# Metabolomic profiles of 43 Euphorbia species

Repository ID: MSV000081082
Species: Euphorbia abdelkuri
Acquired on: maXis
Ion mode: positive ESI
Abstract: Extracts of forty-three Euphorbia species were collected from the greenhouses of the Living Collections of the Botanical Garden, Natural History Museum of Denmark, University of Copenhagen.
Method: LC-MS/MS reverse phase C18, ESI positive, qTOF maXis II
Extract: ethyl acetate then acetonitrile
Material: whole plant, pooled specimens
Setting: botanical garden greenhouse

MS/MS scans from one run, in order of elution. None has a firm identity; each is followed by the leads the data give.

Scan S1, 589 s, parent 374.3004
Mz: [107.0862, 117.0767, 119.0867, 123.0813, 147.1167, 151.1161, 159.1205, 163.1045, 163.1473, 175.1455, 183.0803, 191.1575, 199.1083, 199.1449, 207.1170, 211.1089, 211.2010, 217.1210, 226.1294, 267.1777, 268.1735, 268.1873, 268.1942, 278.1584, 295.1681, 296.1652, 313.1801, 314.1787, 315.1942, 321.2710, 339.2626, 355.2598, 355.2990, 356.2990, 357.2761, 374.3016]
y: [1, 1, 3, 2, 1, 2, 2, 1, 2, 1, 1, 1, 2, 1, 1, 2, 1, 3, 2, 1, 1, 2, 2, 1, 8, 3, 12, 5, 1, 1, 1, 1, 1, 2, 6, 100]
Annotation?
The ion is C22H41NNaO2+. Another ion of the same compound would help confirm this.

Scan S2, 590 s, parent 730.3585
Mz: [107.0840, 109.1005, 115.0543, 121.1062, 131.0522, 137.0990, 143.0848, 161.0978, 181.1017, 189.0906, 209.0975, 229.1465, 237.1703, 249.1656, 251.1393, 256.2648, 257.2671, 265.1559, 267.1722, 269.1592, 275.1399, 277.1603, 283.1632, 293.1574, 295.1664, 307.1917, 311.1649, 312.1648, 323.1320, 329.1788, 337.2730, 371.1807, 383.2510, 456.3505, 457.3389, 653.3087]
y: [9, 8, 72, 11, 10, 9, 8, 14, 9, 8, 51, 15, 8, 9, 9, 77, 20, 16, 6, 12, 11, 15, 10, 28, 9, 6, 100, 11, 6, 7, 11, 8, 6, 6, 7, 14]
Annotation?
Low-mass fragments fit 143.0848 C11H11+, 109.1005 C8H13+.

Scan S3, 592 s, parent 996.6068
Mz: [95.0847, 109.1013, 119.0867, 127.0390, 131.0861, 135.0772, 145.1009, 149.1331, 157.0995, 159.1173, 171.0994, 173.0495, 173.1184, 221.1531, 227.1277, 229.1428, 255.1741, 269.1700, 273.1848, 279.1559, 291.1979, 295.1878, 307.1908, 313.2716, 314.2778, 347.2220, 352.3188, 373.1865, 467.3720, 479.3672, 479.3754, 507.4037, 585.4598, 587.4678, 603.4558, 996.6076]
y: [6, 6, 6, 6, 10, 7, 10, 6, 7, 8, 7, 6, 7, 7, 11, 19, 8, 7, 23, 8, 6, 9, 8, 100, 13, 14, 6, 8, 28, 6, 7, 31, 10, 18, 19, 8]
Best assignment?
Low-mass fragments fit 157.0995 C12H13+, 145.1009 C11H13+, 95.0847 C7H11+.

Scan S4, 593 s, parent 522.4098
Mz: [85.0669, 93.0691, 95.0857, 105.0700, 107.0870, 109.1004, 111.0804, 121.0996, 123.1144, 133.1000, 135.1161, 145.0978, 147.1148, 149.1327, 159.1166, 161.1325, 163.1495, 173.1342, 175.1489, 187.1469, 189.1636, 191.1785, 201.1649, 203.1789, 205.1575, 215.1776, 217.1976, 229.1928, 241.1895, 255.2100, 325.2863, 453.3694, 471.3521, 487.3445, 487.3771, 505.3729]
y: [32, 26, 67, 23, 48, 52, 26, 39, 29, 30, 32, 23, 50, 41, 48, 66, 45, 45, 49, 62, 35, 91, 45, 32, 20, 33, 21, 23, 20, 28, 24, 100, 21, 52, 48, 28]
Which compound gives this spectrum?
Low-mass fragments fit 135.1161 C10H15+, 133.1000 C10H13+, 111.0804 C7H11O+, 109.1004 C8H13+, 93.0691 C7H9+.

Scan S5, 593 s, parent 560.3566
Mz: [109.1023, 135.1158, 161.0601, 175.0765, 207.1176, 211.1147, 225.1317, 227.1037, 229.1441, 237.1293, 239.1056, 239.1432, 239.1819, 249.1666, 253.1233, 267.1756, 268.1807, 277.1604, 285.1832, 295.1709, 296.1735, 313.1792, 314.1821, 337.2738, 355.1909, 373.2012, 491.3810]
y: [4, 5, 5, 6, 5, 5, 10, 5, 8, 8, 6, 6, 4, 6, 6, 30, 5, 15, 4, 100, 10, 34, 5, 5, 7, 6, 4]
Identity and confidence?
Best ion formula, uncertain: C32H50NO7+. This spectrum alone may not be enough to confirm it.

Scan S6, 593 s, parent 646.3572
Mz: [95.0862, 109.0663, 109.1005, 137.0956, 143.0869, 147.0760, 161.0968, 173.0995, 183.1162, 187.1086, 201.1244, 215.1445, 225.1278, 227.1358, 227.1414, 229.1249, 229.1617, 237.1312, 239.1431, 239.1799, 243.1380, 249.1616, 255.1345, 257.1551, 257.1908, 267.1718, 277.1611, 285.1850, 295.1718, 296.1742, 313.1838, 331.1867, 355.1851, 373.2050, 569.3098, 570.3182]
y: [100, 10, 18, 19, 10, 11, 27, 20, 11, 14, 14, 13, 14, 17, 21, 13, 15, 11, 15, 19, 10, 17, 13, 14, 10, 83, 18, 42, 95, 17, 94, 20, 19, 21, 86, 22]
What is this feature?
Low-mass fragments fit 137.0956 C9H13O+, 109.1005 C8H13+.

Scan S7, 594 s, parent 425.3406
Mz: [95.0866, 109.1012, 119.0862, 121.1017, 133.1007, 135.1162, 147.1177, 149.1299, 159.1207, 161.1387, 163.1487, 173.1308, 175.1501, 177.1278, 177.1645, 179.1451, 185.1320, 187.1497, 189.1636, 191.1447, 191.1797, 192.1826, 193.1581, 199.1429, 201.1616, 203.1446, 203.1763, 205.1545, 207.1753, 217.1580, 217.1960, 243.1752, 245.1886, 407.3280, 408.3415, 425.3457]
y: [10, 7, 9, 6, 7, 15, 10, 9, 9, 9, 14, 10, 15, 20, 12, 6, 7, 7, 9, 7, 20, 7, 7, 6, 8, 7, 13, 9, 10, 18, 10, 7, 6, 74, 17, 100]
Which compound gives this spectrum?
Formula candidates: C29H45O2+ 0.59. If C29H45O2+: peaks explained: 407.3280 C29H43O+, 245.1886 C17H25O+, 217.1580 C15H21O+, 201.1616 C15H21+, 193.1581 C13H21O+, 185.1320 C14H17+, 173.1308 C13H17+, 135.1162 C10H15+, 133.1007 C10H13+, 109.1012 C8H13+.

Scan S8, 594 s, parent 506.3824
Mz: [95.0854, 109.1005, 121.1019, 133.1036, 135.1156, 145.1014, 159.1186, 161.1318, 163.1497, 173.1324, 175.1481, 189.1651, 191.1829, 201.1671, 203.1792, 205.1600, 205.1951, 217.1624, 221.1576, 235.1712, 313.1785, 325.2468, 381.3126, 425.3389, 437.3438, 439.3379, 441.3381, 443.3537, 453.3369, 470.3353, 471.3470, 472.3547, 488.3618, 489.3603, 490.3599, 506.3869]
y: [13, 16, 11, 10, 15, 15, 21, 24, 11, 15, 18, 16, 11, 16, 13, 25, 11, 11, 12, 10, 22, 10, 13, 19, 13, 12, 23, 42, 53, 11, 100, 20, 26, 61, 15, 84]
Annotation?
Low-mass fragments fit 161.1318 C12H17+, 135.1156 C10H15+, 109.1005 C8H13+, 95.0854 C7H11+.

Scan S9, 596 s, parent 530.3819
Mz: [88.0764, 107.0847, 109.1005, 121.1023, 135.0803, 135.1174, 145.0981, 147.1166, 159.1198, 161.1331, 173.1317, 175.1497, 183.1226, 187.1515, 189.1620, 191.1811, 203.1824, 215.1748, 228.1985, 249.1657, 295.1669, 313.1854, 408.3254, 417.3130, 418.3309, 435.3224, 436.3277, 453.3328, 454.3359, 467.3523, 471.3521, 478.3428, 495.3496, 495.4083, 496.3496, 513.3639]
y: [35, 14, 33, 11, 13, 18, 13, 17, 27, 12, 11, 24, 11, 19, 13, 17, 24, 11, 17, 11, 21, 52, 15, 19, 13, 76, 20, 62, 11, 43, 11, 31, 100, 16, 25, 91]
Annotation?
Best ion formula, uncertain: C32H52NO5+.

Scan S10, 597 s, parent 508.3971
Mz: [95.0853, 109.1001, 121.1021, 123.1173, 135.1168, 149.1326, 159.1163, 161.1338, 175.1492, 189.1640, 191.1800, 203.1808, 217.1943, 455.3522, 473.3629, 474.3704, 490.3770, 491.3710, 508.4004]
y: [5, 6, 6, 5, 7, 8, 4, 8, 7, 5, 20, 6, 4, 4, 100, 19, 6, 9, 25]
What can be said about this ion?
Best ion formula, uncertain: C30H54NO5+. Another ion of the same compound would help confirm this.

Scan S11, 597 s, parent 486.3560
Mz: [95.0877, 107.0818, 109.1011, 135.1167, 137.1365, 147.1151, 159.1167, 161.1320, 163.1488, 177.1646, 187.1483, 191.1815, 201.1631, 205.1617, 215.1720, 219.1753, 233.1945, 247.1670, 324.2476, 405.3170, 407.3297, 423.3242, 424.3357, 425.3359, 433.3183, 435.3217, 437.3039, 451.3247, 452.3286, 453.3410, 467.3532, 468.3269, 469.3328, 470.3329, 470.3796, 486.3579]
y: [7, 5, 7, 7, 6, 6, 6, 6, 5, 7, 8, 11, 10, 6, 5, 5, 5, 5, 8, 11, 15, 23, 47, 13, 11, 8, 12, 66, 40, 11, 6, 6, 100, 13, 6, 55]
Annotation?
Low-mass fragments fit 161.1320 C12H17+, 109.1011 C8H13+.

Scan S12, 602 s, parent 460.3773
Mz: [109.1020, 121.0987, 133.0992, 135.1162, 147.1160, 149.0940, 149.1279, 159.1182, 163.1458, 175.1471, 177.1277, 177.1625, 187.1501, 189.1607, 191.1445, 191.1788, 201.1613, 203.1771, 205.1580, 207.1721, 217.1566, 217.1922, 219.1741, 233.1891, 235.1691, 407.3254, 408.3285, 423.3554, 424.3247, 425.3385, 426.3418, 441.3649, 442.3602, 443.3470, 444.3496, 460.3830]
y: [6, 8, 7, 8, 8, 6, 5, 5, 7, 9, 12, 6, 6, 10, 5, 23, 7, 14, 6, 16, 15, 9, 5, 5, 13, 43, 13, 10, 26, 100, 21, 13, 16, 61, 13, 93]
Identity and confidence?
Neutral losses: H2O + NH3 to 425.3385. Low-mass fragments fit 147.1160 C11H15+, 135.1162 C10H15+.

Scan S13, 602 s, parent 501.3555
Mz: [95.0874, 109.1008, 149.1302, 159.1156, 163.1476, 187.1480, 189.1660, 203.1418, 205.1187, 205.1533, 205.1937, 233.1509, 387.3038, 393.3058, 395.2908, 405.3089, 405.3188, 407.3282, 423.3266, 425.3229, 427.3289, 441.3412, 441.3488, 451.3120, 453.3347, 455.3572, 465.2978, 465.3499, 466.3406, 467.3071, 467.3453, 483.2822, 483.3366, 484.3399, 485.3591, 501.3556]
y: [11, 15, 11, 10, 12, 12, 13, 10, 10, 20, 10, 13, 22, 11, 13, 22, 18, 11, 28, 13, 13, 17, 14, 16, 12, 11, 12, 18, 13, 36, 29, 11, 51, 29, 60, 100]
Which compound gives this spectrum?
Best ion formula, uncertain: C31H49O5+.

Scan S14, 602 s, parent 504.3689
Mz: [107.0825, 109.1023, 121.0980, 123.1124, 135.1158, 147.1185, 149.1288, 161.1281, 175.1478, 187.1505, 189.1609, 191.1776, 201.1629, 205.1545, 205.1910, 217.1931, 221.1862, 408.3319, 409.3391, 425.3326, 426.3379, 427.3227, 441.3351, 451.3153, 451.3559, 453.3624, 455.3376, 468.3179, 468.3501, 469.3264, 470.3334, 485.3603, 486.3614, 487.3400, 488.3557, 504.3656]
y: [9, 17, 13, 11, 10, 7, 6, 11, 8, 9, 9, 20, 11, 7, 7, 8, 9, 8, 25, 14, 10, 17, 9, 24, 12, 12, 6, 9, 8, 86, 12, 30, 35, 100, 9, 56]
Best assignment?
Low-mass fragments fit 135.1158 C10H15+.

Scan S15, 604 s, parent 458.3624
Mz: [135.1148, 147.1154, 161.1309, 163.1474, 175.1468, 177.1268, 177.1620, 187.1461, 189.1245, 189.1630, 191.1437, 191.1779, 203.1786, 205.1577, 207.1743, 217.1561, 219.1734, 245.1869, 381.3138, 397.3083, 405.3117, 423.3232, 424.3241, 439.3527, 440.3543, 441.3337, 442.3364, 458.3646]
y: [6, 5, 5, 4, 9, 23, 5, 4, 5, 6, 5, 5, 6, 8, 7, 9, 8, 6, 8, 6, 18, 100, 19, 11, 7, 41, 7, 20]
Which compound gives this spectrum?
Likely formula C29H44O3 ([M+NH4]+, ion C29H48NO3+).
Fragment ions: 458.3646 = C29H48NO3+ precursor; 441.3337 = C29H45O3+ loss of NH3; 423.3232 = C29H43O2+ loss of H2O + NH3; 405.3117 = C29H41O+ loss of 2 H2O + NH3; 397.3083 = C27H41O2+ loss of C2H7NO; 381.3138 = C27H41O+ loss of C2H7NO2; 219.1734 = C15H23O+; 205.1577 = C14H21O+; 203.1786 = C15H23+; 189.1630 = C14H21+; 187.1461 = C14H19+; 177.1620 = C13H21+; 177.1268 = C12H17O+; 175.1468 = C13H19+; 163.1474 = C12H19+; 161.1309 = C12H17+; 147.1154 = C11H15+

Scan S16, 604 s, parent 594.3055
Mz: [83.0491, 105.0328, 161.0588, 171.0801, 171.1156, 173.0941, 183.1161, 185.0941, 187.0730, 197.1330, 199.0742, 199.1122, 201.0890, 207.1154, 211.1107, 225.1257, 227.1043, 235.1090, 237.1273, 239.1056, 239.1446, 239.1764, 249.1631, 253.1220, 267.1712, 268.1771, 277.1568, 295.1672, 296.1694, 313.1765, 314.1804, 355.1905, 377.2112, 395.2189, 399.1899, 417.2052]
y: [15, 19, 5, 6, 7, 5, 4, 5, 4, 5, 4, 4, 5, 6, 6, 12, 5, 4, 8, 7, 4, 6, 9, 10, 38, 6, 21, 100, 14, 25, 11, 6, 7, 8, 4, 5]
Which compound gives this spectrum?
Low-mass fragments fit 171.1156 C13H15+, 83.0491 C5H7O+.
